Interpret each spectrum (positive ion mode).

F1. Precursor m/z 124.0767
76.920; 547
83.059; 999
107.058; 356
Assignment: Tentative composition C7H10NO+. This scan alone may not settle the call. tR 10.1 min.

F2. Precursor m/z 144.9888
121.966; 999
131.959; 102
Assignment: Likely inorganic or metal-containing ion. Confidence 0.80. tR 10.0 min.

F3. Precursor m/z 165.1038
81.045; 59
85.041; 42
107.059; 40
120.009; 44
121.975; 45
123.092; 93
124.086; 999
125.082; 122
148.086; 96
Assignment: Unknown. tR 10.1 min.

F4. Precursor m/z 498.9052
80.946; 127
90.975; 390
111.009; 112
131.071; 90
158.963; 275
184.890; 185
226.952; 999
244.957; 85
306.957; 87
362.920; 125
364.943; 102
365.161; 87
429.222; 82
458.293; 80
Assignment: Likely inorganic or metal-containing ion. This scan alone may not settle the call. Confidence 0.71. tR 10.0 min.

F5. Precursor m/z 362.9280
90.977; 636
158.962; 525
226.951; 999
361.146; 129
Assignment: Likely inorganic or metal-containing ion. Confidence 0.80. tR 10.2 min.

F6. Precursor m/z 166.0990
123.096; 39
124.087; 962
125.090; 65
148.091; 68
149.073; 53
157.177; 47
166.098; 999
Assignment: Candidate ion formulas, none certain: C8H12N3O+ (score 0.52, explains 39%). If right, neutral C8H11N3O, [M+H]+. tR 10.2 min.

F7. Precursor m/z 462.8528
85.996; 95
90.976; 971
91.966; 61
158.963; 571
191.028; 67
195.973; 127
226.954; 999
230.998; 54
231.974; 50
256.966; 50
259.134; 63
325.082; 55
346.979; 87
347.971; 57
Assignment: Likely inorganic or metal-containing ion. Confidence 0.80. tR 10.1 min.

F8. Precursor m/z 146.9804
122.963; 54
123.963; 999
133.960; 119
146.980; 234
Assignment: Likely inorganic or metal-containing ion. Confidence 0.80. tR 10.0 min.

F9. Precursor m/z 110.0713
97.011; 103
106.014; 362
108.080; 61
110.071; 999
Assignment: Tentative composition C5H8N3+. This scan alone may not settle the call. tR 10.0 min.

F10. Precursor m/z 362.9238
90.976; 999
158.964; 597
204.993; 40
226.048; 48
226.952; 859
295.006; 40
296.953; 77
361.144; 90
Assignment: Likely inorganic or metal-containing ion. Confidence 0.80. tR 10.3 min.

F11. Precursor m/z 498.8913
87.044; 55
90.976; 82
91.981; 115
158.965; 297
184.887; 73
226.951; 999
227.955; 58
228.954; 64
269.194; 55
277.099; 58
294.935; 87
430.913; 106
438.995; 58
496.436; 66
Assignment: Likely inorganic or metal-containing ion. This scan alone may not settle the call. Confidence 0.61. tR 10.2 min.

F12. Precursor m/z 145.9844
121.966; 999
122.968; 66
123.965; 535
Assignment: Likely inorganic or metal-containing ion. Confidence 0.80. tR 10.1 min.

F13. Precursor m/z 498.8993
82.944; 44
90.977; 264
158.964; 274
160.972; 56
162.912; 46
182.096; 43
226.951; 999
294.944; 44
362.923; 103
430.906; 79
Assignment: Likely inorganic or metal-containing ion. Confidence 0.80. tR 10.3 min.

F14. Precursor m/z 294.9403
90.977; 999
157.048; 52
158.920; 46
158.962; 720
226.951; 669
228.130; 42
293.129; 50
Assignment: Probably not a sample metabolite as such: salt cluster ion, C4O4F6Na3+. Confidence 0.97. tR 10.2 min.

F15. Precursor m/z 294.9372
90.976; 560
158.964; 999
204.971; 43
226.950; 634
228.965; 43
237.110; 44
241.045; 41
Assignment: Likely inorganic or metal-containing ion. Confidence 0.80. tR 10.0 min.

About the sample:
Mass spectrometer: impact
Run type: standard
Method: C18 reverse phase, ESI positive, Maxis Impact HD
Study: Malawi Legume Study
